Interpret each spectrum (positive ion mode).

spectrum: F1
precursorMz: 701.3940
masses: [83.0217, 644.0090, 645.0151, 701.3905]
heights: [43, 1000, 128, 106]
Tentative composition C30H62NaO16+. This ion alone may not settle the call. Much of the strong signal is not assigned to this ion. Retention time: 2.8 min.

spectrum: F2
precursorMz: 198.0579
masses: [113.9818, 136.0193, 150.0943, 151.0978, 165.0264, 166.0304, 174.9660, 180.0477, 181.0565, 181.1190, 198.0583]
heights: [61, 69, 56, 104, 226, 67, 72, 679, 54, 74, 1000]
ann: [null, null, null, null, null, null, null, "C9H10NOS+", null, null, "C9H12NO2S+ precursor"]
Ion C9H12NO2S+, likely [M+H]+ of C9H11NO2S; structure open. A better scan would help confirm this. (p = 0.77). Retention time: 2.8 min.

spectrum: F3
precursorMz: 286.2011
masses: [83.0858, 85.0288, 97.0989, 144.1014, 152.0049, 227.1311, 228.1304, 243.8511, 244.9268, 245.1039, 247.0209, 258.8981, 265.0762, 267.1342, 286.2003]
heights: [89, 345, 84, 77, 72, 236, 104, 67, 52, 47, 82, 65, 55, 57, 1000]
Ion formula C15H28NO4+; adduct and structure open. Retention time: 2.9 min.

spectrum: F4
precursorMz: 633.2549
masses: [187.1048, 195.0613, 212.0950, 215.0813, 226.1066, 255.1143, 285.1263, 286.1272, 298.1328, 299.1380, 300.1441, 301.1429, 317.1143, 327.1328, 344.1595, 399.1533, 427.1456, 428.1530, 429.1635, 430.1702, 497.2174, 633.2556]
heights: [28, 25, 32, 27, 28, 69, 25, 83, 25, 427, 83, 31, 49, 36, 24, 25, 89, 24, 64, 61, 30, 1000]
ann: [null, "C5H11N2O6+", null, "C12H11N2O2+", "C11H16NO4+", null, "C21H17O+", null, "C20H16N3+", "C17H19N2O3+", null, null, "C16H17N2O5+", "C18H19N2O4+", "C18H22N3O4+", "C21H23N2O6+", "C17H23N4O9+", null, null, "C17H26N4O9+•", null, "C33H37N4O9+ precursor"]
Tentative composition C33H37N4O9+. This spectrum alone may not be enough to confirm it. (p = 0.62). Retention time: 3.7 min.

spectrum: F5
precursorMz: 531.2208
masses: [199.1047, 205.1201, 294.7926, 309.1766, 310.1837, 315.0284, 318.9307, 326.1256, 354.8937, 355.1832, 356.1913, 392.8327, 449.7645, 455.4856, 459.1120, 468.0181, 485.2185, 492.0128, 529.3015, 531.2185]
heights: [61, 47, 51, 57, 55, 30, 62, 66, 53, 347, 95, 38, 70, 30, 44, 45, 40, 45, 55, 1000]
Tentative composition C26H36NaO10+. A better scan would help confirm this. Retention time: 3.8 min.

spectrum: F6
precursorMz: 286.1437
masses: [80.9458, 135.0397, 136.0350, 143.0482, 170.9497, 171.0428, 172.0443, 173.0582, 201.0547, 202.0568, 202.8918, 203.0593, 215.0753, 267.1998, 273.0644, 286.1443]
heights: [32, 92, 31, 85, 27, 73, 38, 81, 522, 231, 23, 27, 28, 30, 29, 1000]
ann: [null, null, null, "C10H7O+", null, null, null, null, "C12H9O3+", null, null, null, null, null, null, "C17H20NO3+ precursor"]
Ion formula C17H20NO3+; adduct and structure open. Class: Benzodioxoles. A better scan would help confirm this. (p = 0.98). Retention time: 3.9 min.

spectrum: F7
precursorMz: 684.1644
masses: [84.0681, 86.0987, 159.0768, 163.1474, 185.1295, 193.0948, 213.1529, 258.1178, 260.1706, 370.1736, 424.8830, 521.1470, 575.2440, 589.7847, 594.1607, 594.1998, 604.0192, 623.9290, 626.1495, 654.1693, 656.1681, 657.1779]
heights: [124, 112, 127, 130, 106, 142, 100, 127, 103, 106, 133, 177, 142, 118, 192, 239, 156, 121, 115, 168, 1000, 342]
Losses from the precursor: CO to 656.1681. By mass alone: 163.1474 C12H19+. Retention time: 3.9 min.

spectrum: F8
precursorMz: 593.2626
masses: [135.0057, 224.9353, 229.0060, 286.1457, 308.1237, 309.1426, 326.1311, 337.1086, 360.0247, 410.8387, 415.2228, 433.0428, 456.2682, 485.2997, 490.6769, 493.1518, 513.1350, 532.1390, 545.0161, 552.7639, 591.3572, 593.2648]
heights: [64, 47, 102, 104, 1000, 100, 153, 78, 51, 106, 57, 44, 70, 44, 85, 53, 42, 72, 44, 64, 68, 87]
ann: ["C5H4NaO3+", null, null, "C20H18N2+•", "C14H21NaO6+•", "C13H22N2NaO5+", "C23H18O2+•", "C20H17O5+", null, null, null, null, "C32H35NNa+", null, null, null, null, null, null, null, null, "C34H38N2NaO6+ precursor"]
Ion formula C34H38N2NaO6+; adduct and structure open. A better scan would help confirm this. (p = 0.94). Retention time: 3.9 min.

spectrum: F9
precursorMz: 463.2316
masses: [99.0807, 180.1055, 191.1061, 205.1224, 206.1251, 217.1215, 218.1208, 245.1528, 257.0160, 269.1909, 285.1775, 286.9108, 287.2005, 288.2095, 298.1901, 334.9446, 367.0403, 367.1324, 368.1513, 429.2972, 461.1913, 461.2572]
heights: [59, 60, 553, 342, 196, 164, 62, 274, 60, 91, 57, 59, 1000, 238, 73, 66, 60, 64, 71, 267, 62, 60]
ann: ["C6H11O+", null, "C12H15O2+", "C13H17O2+", null, "C14H17O2+", null, "C16H21O2+", null, "C19H25O+", null, null, "C19H27O2+", "C19H28O2+•", null, null, null, null, null, null, null, null]
Tentative composition C25H35O8+. (p = 0.86). Retention time: 4.1 min.

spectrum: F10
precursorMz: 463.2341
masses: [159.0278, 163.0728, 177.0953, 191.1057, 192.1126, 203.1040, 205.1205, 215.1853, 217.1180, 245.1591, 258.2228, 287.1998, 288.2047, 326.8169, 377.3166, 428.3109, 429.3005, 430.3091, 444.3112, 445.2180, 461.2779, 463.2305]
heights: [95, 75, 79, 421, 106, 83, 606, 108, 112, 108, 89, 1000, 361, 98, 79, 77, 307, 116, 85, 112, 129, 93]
Tentative composition C25H35O8+. A better scan would help confirm this. Retention time: 4.1 min.

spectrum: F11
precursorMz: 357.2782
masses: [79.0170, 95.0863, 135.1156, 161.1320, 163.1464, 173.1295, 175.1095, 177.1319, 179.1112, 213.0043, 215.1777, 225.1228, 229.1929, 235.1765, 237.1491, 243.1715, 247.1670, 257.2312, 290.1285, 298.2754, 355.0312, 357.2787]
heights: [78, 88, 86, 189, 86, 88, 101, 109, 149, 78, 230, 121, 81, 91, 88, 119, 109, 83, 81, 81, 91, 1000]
Tentative composition C24H37O2+. Retention time: 4.1 min.

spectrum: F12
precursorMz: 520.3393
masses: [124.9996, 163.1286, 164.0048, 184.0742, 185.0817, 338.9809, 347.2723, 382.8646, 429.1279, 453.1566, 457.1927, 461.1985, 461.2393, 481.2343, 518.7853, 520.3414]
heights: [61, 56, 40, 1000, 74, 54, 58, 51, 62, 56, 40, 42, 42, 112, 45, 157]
ann: ["C2H6O4P+", null, null, "C5H15NO4P+", "C9H13O4+", null, "C19H40O3P+", null, null, null, null, null, null, null, null, "C26H51NO7P+ precursor"]
Probably LPC 18:2, C26H50NO7P, as [M+H]+. (p = 0.71). Retention time: 4.2 min.

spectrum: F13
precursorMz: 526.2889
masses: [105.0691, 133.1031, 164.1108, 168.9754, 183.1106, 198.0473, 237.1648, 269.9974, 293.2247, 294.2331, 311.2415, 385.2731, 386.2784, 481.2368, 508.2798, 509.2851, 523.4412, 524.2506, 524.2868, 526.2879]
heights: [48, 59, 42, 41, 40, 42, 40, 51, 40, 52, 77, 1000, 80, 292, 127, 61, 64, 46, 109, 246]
ann: ["C8H9+", null, null, null, null, null, "C18H21+", null, null, null, null, null, null, null, "C25H44NNaO6P+", null, null, null, null, "C25H46NNaO7P+ precursor"]
Tentatively the lipid LPE 20:3 (C25H46NO7P, [M+Na]+). (p = 0.58). Retention time: 4.2 min.

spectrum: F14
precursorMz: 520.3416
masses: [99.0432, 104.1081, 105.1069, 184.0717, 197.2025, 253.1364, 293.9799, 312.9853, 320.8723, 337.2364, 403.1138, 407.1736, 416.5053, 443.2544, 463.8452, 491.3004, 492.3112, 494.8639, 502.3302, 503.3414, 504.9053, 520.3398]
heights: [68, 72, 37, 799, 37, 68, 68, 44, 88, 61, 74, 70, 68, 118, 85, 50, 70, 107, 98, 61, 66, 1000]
Ion formula C26H51NO7P+; adduct and structure open. A better scan would help confirm this. Retention time: 4.3 min.

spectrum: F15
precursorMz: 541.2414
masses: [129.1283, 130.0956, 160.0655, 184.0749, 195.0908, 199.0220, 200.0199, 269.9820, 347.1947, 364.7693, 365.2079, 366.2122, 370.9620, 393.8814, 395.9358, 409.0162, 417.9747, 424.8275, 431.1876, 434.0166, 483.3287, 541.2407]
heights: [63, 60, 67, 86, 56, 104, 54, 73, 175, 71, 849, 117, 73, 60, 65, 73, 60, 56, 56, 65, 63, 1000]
ann: ["C8H17O+", null, null, null, null, "C6H8NaO6+", null, null, null, null, "C22H30NaO3+", null, null, null, null, null, null, null, null, null, null, "C28H38NaO9+ precursor"]
Tentative composition C28H38NaO9+. (p = 0.58). Retention time: 4.3 min.

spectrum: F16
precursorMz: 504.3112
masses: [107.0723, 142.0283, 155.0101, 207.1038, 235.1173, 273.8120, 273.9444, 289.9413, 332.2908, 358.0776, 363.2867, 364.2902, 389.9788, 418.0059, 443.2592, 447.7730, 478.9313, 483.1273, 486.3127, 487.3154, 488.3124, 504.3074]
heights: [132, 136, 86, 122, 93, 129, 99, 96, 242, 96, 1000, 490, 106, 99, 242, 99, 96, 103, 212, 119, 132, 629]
Ion formula C25H47NO7P+; adduct and structure open. A better scan would help confirm this. Retention time: 4.3 min.

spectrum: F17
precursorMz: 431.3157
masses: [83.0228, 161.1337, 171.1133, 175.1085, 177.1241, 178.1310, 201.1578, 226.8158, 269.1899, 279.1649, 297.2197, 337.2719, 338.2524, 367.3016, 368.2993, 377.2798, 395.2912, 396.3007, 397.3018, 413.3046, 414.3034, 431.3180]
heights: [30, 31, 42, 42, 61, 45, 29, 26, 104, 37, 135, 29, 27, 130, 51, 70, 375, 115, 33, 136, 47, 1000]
Ion formula C27H43O4+; adduct and structure open. Retention time: 4.4 min.

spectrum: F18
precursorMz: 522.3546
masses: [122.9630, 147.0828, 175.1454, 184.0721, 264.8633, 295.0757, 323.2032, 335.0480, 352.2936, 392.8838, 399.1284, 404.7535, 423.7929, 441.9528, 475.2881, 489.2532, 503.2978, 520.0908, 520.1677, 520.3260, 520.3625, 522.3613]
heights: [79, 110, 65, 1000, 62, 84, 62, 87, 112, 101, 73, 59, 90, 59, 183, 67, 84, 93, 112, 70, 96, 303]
ann: [null, null, null, "C9H12O4+•", null, null, null, null, null, null, null, null, null, null, null, null, null, null, null, null, null, "C26H53NO7P+ precursor"]
Tentative composition C26H53NO7P+. Class: Glycerophospholipids. (p = 0.79). Retention time: 4.4 min.

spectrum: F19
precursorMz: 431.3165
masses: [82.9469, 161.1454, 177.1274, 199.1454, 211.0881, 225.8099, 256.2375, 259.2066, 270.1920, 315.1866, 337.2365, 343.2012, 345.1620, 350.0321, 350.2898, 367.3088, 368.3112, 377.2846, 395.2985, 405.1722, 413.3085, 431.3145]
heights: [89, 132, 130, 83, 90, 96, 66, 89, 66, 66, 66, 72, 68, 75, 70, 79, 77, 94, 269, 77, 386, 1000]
Ion formula C27H43O4+; adduct and structure open. A better scan would help confirm this. Retention time: 4.4 min.

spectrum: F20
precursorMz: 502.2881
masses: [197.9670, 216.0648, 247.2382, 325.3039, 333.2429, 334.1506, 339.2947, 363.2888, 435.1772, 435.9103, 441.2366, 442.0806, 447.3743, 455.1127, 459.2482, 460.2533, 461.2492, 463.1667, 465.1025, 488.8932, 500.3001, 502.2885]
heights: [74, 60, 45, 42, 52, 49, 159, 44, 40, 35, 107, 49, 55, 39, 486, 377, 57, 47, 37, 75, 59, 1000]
Probably LPE 18:1, C23H46NO7P, as [M+Na]+. Retention time: 4.4 min.

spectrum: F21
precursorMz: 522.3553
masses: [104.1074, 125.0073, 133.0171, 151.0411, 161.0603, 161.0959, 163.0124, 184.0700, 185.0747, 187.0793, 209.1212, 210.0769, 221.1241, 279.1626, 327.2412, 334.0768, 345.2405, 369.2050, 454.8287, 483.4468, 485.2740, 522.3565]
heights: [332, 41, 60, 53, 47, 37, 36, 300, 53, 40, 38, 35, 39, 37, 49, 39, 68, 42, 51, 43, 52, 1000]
Ion formula C26H53NO7P+; adduct and structure open. Retention time: 4.5 min.

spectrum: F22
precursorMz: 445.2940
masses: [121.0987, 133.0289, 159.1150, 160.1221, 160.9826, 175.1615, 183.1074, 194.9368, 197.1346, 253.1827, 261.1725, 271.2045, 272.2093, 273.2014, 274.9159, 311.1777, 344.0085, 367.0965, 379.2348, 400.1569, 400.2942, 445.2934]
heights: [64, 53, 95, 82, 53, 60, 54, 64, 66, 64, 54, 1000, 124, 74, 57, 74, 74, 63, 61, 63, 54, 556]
ann: [null, "C8H5O2+", null, null, null, null, null, null, null, null, null, "C19H27O+", null, null, null, null, null, null, null, null, null, "C27H41O5+ precursor"]
Tentative composition C27H41O5+. (p = 0.76). Retention time: 4.5 min.
Structure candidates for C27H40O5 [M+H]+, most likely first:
  CC12CCC3C(CC=C4CC(OC(=O)CCCCCCC(=O)O)CCC43C)C1CCC2=O (0.15)
  CC(=O)C1(OC(=O)CCCCCO)CCC2C3CCC4=CC(=O)CCC4(C)C3CCC21C (0.04)
  CC(=O)OC1CCC2(C)C(=CCC3C2CCC2(C)C3CC(=O)C2C(C)CC2OCCO2)C1 (0.04)
  none of these (0.77)

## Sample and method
Organism or sample type: Homo sapiens
Acquired on: maXis
Title: DrugMetabolism
Tags: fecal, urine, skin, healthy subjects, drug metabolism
